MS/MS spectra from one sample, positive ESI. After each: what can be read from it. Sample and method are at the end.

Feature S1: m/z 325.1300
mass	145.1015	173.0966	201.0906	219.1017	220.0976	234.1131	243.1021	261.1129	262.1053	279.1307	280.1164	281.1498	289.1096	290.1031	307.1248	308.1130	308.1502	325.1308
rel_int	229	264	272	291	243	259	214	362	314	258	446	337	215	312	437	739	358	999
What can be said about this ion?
Probably not a sample metabolite as such: calcium adduct ion, CaC13H23N3O4+. Confidence 0.70. It comes off at 3.7 min.

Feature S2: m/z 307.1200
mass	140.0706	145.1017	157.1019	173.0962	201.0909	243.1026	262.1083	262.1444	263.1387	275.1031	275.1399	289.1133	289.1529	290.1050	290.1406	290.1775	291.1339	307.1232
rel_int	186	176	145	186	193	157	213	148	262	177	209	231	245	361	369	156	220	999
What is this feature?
Fragments with one fitting formula: 157.1019 C12H13+, 145.1017 C11H13+. It comes off at 3.7 min.

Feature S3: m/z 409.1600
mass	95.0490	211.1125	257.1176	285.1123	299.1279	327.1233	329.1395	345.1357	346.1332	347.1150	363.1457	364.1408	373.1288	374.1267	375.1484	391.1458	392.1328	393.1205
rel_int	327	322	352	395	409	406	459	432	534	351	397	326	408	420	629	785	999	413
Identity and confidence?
Neutral losses: NH3 to 392.1328, CH3NO to 364.1408. It comes off at 3.7 min.

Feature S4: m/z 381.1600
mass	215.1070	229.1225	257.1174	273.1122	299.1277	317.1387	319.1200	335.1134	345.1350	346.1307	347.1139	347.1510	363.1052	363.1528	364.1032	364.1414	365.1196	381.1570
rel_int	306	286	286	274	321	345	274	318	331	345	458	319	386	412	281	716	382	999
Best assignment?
Probably not a sample metabolite as such: calcium adduct ion, CaC18H30N2O2Cl+. Confidence 0.64. It comes off at 3.7 min.

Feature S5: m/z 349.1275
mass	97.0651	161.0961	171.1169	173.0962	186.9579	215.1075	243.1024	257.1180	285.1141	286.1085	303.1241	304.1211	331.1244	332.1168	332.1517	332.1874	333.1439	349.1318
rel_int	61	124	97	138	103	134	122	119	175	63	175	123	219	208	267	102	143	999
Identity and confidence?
Neutral losses: CH2O2 to 303.1241, C6H8O6 to 173.0962. Fragments with one fitting formula: 171.1169 C13H15+. It comes off at 3.7 min.

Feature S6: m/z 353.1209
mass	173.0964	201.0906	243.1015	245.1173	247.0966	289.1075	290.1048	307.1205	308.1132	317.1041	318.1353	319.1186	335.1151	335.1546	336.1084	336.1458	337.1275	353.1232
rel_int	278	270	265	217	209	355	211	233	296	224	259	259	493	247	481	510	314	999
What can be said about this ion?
Tentative composition C17H21O8+. This scan alone may not settle the call. Confidence 0.69. It comes off at 3.7 min.

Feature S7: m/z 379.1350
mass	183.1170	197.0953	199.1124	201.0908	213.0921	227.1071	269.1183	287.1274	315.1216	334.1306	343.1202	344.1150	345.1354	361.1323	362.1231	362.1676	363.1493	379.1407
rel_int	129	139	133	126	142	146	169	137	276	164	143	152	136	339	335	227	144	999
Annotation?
Not annotated. It comes off at 3.8 min.

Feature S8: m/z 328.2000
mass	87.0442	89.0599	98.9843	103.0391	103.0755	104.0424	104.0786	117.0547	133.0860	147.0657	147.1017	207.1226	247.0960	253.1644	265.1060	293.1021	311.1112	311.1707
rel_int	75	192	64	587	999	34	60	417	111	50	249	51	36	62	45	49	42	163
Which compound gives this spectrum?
Fragments with one fitting formula: 117.0547 C5H9O3+, 103.0391 C4H7O3+, 89.0599 C4H9O2+, 87.0442 C4H7O2+. It comes off at 3.8 min.

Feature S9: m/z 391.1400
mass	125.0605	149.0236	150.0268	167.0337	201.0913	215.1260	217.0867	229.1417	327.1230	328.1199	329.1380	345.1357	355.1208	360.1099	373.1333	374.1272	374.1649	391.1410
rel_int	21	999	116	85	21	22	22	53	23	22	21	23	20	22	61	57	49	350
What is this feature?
Ranked ion formulas (unconfirmed): C19H24N2O5P+ (81% of fragment height). It comes off at 3.8 min.

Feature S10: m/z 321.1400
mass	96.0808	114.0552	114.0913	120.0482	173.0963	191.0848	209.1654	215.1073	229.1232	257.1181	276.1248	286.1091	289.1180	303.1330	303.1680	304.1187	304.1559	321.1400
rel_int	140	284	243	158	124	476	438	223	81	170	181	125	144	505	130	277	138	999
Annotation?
Fragments with one fitting formula: 114.0552 C5H8NO2+, 96.0808 C6H10N+. It comes off at 3.8 min.

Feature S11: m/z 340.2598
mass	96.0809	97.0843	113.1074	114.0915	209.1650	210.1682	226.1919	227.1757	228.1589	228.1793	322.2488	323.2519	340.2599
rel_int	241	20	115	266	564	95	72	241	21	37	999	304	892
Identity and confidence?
[M+H]+ of C18H33N3O3, probably O=C1CCCCCNC(=O)CCCCCNC(=O)CCCCCN1. Likely class: Lactams. Confidence 0.74. It comes off at 3.8 min.
Candidates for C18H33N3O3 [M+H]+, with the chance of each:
  O=C1CCCCCNC(=O)CCCCCNC(=O)CCCCCN1 0.74
  none of these 0.26

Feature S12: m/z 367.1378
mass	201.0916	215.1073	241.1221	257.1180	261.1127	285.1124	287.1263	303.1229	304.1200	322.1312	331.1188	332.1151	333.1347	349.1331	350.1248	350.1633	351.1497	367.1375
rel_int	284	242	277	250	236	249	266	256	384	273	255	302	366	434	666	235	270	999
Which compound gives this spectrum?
Reads as metal adduct ion. Confidence 0.66. It comes off at 3.8 min.

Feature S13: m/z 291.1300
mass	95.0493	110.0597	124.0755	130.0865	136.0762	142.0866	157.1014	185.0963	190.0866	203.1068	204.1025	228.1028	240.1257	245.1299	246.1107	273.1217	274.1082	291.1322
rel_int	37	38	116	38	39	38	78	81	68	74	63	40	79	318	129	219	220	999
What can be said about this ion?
Probably not a sample metabolite as such: calcium adduct ion, CaC12H27O3S+. Confidence 0.54. It comes off at 3.8 min.

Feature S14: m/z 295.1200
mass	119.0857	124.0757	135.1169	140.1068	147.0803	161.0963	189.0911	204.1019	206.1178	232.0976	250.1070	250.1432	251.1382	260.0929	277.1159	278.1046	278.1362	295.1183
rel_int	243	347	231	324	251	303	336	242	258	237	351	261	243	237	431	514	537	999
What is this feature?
Fragments with one fitting formula: 135.1169 C10H15+, 119.0857 C9H11+. It comes off at 3.8 min.

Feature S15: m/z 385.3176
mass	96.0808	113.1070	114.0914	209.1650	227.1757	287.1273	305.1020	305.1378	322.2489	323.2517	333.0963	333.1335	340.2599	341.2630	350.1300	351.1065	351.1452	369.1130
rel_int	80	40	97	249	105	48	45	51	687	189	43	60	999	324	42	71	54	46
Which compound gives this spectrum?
Neutral losses: C2H7N to 340.2599. Fragments with one fitting formula: 96.0808 C6H10N+. It comes off at 3.8 min.

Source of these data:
Source given for the study: environmental samples
Instrument: Q Exactive
Preparation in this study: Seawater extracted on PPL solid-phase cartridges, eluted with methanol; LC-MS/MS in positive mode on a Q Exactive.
Extract: PPL solid-phase extraction
Material: seawater dissolved organic matter
Method: positive mode
Study: Marine DOM Hawaii K-Bay Survey
